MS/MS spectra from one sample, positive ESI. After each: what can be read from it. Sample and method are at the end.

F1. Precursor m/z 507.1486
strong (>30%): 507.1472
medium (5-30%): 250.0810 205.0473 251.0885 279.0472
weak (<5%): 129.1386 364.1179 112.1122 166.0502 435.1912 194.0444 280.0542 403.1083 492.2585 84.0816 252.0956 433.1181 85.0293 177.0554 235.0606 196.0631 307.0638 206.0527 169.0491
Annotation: Fragments with one fitting formula: 129.1386 C7H17N2+, 112.1122 C7H14N+, 85.0293 C4H5O2+, 84.0816 C5H10N+. Elutes at 2.0 min.

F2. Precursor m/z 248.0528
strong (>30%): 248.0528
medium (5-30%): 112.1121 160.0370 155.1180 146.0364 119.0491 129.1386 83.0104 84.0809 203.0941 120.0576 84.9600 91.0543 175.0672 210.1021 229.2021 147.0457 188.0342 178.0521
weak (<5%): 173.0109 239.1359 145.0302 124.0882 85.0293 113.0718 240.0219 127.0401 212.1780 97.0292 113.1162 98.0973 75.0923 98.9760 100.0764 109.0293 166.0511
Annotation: Ion formula probably C10H11NNaO5+. This scan alone may not settle the call. Elutes at 2.1 min.

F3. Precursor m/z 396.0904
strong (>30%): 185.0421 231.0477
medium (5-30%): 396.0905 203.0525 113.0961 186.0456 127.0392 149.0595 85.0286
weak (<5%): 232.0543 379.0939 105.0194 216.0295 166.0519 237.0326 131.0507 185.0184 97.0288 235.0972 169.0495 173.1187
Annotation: [M+Na]+ of C15H19NO10; a weak lead is DIMBOA + O-Hex, COc1ccc2c(c1)OC(OC1OC(CO)C(O)C(O)C1O)C(=O)N2O or something close to it. This scan alone may not settle the call. Elutes at 2.1 min.
Chance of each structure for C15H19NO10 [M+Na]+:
  DIMBOA + O-Hex, COc1ccc2c(c1)OC(OC1OC(CO)C(O)C(O)C1O)C(=O)N2O (62%)
  O=C1C(OC2OC(CO)C(O)C(O)C2O)Oc2cc(CO)ccc2N1O (4%)
  COC(=O)CC(C=CC(=O)O)=C(C#N)OC1OC(CO)C(O)C(O)C1O (3%)
  none of these (31%)

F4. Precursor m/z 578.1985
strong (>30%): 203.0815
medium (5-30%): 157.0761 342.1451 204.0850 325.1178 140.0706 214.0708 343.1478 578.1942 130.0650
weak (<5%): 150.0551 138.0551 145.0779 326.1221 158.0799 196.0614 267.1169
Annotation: Fragments with one fitting formula: 157.0761 C10H9N2+, 140.0706 C7H10NO2+, 130.0650 C9H8N+. Tentative formulas, best first: C18H38N5O12P2+ 0.42. Elutes at 2.1 min.

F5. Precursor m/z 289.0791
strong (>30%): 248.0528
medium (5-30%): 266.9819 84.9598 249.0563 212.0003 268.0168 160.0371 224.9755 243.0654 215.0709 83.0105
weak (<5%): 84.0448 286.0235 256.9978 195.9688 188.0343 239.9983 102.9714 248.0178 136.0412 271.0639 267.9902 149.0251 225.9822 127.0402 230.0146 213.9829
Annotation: Probably not a sample metabolite as such: iron adduct ion, FeC11H23NO2S+. Elutes at 2.1 min.

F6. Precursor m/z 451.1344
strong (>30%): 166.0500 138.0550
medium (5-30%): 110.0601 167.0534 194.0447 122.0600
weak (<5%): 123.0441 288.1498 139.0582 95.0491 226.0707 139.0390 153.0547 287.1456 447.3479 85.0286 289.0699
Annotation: Ion formula probably C20H23N2O10+. Elutes at 2.1 min.
Chance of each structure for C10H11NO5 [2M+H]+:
  HDMBOA, COc1ccc2c(c1)OC(O)C(=O)N2OC (30%)
  4-hydroxy-2,7-dimethoxy-1,4-benzoxazin-3-one, COc1ccc2c(c1)OC(OC)C(=O)N2O (14%)
  none of these (56%)

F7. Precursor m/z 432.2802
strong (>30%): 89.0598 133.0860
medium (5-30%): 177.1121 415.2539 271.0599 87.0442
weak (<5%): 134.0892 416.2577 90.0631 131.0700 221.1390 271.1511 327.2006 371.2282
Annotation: Losses from the precursor: NH3 to 415.2539. [M+NH4]+ of C18H38O10, probably Nonaethylene glycol, OCCOCCOCCOCCOCCOCCOCCOCCOCCO. Elutes at 2.1 min.
Chance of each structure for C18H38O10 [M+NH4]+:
  Nonaethylene glycol, OCCOCCOCCOCCOCCOCCOCCOCCOCCO (87%)
  none of these (13%)

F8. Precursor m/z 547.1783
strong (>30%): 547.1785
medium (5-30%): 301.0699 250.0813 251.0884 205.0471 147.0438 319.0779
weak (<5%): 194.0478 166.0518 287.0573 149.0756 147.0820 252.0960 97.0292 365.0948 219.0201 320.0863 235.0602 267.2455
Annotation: C25H32NaO12+; most likely C25H32O12 as [M+Na]+. No structure assigned. This scan alone may not settle the call. Elutes at 2.1 min.

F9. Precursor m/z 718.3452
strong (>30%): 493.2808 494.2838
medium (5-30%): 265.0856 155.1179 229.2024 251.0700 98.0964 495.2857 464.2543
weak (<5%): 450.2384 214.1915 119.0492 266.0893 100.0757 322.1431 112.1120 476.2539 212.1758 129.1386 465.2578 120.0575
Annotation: Fragments with one fitting formula: 155.1179 C8H15N2O+, 98.0964 C6H12N+. Tentative formulas, best first: C39H52N5O4S2+ 0.13. Elutes at 2.1 min.

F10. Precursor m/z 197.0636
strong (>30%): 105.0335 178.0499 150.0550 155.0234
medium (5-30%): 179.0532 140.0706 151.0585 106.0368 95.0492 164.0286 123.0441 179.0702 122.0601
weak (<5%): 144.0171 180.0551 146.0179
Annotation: Losses from the precursor: H2O to 179.0532. C9H10NO4+; most likely C9H9NO4 as [M+H]+. No structure assigned. What was isolated is the M+1 isotope of that ion. Elutes at 2.1 min.

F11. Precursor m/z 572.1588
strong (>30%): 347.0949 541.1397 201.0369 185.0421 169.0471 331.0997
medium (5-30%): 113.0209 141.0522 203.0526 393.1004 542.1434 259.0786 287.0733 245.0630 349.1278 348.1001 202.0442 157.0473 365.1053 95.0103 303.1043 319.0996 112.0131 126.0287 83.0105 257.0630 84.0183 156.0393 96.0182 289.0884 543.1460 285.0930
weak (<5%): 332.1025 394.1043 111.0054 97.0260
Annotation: Ion formula probably C22H31NNaO15+. Elutes at 2.1 min.

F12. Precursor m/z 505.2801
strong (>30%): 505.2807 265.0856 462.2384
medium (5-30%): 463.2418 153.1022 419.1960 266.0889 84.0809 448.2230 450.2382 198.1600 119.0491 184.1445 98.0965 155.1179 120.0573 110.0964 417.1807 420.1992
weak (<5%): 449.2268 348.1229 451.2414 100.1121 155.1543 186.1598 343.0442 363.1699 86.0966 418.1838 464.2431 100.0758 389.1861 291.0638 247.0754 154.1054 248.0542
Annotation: Ion formula probably C29H37N4O4+. Elutes at 2.1 min.

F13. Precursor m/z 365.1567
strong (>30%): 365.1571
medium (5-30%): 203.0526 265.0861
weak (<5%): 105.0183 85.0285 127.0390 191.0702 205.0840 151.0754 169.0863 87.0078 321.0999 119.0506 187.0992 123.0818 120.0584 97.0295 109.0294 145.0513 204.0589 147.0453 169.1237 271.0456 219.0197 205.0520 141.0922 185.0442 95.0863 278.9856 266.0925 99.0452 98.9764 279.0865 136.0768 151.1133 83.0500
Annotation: C17H26NaO7+; most likely C17H26O7 as [M+Na]+. No structure assigned. Elutes at 2.2 min.

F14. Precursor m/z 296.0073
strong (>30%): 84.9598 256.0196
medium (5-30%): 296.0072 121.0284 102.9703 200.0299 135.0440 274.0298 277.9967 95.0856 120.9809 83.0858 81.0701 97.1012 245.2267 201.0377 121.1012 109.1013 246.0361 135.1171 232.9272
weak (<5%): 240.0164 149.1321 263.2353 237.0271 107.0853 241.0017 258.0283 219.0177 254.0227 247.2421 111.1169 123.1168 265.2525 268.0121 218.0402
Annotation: Losses from the precursor: H2O to 277.9967. Fragments with one fitting formula: 95.0856 C7H11+, 83.0858 C6H11+, 81.0701 C6H9+. Elutes at 2.2 min.

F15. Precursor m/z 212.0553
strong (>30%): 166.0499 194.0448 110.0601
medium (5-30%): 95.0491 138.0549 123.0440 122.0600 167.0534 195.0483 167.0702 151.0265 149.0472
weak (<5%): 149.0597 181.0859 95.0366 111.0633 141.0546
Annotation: Losses from the precursor: H2O to 194.0448, CH2O2 to 166.0499, C2H2O3 to 138.0549. [M+H]+ of C9H9NO5, probably DIMBOA, COc1ccc2c(c1)OC(O)C(=O)N2O. Elutes at 2.2 min.
Chance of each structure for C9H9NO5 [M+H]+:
  DIMBOA, COc1ccc2c(c1)OC(O)C(=O)N2O (79%)
  none of these (21%)

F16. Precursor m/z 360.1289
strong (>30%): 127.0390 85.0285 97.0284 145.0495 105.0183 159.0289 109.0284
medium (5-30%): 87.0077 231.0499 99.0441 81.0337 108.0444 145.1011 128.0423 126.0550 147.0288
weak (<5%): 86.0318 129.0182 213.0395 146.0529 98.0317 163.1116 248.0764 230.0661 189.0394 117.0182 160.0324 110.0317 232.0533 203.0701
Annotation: Likely O=C(O)CC(=O)OCC1OC(Oc2ccccc2)C(O)C(O)C1O or a close isomer (C15H18O9, [M+NH4]+). Elutes at 2.2 min.
Chance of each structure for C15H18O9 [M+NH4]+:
  O=C(O)CC(=O)OCC1OC(Oc2ccccc2)C(O)C(O)C1O (72%)
  none of these (28%)

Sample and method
Source: Zea mays
Instrument: Q-Exactive
Preparation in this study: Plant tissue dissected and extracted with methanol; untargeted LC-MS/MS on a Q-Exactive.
Treatment: untreated control
Extract: methanol
Material: corn plant tissue
Project: Corn-Bacillus Interaction V
Repository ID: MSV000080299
